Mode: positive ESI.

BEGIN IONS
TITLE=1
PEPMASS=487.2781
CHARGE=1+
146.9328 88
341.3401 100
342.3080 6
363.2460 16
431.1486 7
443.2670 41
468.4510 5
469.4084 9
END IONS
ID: Tentative composition C23H45NaO7P+. This scan alone may not settle the call. Retention time: 545 s.

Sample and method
Organism: Homo sapiens
Preparation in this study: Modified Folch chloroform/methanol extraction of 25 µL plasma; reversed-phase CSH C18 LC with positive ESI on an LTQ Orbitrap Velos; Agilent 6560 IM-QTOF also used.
Extract: modified Folch chloroform/methanol
Material: plasma
Method: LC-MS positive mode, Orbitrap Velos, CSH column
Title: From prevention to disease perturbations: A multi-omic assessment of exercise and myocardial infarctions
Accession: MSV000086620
